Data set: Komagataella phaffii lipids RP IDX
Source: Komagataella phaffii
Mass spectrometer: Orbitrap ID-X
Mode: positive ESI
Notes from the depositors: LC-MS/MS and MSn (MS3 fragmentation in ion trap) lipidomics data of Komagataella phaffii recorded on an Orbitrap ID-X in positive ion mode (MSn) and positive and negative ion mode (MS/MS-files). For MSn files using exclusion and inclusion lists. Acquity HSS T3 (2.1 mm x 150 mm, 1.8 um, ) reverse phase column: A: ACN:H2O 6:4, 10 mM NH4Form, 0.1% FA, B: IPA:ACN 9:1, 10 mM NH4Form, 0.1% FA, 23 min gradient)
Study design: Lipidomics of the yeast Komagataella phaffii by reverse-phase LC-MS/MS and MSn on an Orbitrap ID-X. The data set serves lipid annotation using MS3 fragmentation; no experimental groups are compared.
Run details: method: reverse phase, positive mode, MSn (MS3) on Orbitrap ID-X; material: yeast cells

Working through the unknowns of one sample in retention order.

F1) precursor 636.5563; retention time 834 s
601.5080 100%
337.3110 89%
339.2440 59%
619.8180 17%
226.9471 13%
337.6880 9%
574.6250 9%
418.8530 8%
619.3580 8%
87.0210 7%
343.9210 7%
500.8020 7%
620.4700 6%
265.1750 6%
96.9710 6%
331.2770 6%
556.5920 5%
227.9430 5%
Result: Tentative composition C39H74NO5+.

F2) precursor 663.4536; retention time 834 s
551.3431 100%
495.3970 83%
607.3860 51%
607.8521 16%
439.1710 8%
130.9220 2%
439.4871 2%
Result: Ion formula C42H64O4P+; adduct and structure open. This scan alone may not settle the call.

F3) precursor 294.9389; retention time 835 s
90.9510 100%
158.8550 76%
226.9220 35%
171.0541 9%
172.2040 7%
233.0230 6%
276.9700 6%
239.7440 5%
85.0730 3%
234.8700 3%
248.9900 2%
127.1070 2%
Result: Reads as inorganic or metal-containing ion.

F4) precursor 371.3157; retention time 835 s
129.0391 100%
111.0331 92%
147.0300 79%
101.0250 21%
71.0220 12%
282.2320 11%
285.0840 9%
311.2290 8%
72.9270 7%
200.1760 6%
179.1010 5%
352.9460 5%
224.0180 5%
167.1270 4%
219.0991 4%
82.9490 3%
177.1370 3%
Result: Ion formula C22H43O4+; adduct and structure open. This scan alone may not settle the call. Some main peaks are unassigned, so the spectrum may be mixed.

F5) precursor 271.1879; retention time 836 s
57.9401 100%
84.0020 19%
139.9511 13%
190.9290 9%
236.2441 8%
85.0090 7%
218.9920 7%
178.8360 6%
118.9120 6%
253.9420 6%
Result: Ion formula C13H28NaO4+; adduct and structure open. Another ion of the same compound would help confirm this. Some main peaks are unassigned, so the spectrum may be mixed.

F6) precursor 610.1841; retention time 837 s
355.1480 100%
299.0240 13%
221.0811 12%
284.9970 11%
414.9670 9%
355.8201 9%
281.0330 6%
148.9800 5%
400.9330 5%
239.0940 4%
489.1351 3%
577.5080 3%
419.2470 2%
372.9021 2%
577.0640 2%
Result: Reads as siloxane background ion. This scan alone may not settle the call.

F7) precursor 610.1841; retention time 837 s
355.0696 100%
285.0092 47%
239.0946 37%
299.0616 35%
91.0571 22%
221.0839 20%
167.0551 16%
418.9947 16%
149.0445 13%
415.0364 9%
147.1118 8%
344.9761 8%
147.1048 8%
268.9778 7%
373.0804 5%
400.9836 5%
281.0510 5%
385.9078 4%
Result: Reads as siloxane background ion.

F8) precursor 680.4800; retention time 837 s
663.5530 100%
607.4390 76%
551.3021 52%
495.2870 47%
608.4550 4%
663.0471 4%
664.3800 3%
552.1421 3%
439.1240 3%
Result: Tentative composition C42H67NO4P+. Another ion of the same compound would help confirm this. Some main peaks are unassigned, so the spectrum may be mixed.

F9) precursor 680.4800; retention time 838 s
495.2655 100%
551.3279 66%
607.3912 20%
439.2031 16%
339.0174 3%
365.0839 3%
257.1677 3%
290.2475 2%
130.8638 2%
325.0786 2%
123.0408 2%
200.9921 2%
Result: Tentatively Tris(2,4-di-tert-butylphenyl)phosphate, CC(C)(C)c1ccc(OP(=O)(Oc2ccc(C(C)(C)C)cc2C(C)(C)C)Oc2ccc(C(C)(C)C)cc2C(C)(C)C)c(C(C)(C)C)c1 or a related isomer (C42H63O4P, [M+NH4]+).
Fragment ions: 439.2031 C26H32O4P+; 495.2655 C30H40O4P+; 551.3279 C34H48O4P+; 607.3912 C38H56O4P+
Possible structures for C42H63O4P [M+NH4]+ (probability): Tris(2,4-di-tert-butylphenyl)phosphate, CC(C)(C)c1ccc(OP(=O)(Oc2ccc(C(C)(C)C)cc2C(C)(C)C)Oc2ccc(C(C)(C)C)cc2C(C)(C)C)c(C(C)(C)C)c1: 0.31; none of these: 0.69

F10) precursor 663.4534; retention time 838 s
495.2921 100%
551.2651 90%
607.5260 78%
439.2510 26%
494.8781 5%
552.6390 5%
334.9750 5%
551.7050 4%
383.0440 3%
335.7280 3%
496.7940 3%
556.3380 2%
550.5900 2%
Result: Ion formula C42H64O4P+; adduct and structure open. This scan alone may not settle the call. Some main peaks are unassigned, so the spectrum may be mixed.

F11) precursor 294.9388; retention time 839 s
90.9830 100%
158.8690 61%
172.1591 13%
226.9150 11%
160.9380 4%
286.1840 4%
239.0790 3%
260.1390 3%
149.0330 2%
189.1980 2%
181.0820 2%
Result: Reads as inorganic or metal-containing ion. This scan alone may not settle the call.

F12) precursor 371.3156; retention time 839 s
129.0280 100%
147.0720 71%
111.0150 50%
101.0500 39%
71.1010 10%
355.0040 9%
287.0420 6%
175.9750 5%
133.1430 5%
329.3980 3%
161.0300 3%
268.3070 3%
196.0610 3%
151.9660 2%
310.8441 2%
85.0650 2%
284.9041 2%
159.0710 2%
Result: Ion formula C22H43O4+; adduct and structure open. This scan alone may not settle the call. Some main peaks are unassigned, so the spectrum may be mixed.

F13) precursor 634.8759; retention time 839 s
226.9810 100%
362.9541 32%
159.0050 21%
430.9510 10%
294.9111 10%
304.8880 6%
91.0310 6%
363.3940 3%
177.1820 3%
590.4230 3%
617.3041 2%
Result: Reads as inorganic or metal-containing ion. This scan alone may not settle the call.

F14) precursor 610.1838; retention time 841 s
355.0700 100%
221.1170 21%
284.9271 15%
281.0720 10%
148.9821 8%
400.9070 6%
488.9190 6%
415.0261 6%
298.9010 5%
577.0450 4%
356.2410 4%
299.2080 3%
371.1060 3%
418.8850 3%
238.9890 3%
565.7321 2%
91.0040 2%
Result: Reads as siloxane background ion. This scan alone may not settle the call.

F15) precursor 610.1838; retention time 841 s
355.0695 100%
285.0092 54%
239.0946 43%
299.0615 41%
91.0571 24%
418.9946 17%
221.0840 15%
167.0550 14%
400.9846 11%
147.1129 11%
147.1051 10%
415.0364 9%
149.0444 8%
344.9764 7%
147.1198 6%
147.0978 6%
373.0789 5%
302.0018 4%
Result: Reads as siloxane background ion.

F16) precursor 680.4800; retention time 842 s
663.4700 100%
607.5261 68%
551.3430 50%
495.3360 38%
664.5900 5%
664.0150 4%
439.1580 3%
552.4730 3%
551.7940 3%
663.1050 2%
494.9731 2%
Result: Tentative composition C42H67NO4P+. Another ion of the same compound would help confirm this. Some main peaks are unassigned, so the spectrum may be mixed.

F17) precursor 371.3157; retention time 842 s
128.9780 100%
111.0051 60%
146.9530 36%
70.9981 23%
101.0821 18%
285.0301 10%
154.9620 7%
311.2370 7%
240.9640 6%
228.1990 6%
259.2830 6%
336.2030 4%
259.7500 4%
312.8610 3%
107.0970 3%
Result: Ion formula C22H43O4+; adduct and structure open. This scan alone may not settle the call. Some main peaks are unassigned, so the spectrum may be mixed.

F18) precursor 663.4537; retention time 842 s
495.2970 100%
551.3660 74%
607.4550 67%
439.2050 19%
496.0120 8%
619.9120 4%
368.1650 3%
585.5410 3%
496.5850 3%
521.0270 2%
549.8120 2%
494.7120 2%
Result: Ion formula C42H64O4P+; adduct and structure open. This scan alone may not settle the call. Some main peaks are unassigned, so the spectrum may be mixed.

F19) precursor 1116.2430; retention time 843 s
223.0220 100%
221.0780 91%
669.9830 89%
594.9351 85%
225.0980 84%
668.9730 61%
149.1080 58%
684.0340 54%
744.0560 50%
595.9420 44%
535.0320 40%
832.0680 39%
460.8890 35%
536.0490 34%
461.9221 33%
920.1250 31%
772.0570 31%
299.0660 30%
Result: Reads as siloxane background ion. This scan alone may not settle the call.

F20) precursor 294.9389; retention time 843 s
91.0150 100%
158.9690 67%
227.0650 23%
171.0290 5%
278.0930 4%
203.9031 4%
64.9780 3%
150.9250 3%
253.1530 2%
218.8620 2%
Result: Reads as inorganic or metal-containing ion. This scan alone may not settle the call.

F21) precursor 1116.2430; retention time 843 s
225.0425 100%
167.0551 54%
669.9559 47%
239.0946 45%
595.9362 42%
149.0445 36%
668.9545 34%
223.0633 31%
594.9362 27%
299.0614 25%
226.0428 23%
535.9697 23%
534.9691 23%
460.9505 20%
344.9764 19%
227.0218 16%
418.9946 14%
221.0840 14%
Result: Reads as siloxane background ion.

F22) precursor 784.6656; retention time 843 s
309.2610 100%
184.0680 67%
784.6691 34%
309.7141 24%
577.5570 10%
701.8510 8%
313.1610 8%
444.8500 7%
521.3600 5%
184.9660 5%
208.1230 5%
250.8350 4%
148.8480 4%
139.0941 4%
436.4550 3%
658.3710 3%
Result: Tentative composition C46H90NO8+. Some main peaks are unassigned, so the spectrum may be mixed.

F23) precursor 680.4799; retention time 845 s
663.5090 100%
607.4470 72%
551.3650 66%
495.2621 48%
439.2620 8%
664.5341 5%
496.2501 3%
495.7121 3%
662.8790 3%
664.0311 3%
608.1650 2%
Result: Tentative composition C42H67NO4P+. Another ion of the same compound would help confirm this.

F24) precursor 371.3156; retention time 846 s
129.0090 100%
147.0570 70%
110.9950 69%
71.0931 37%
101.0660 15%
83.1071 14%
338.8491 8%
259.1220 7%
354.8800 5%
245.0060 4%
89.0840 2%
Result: Ion formula C22H43O4+; adduct and structure open. This scan alone may not settle the call. Some main peaks are unassigned, so the spectrum may be mixed.

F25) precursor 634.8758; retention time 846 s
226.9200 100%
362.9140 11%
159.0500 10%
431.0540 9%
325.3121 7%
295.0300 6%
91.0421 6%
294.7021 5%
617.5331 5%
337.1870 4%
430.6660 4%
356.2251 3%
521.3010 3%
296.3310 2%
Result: Reads as inorganic or metal-containing ion. This scan alone may not settle the call.
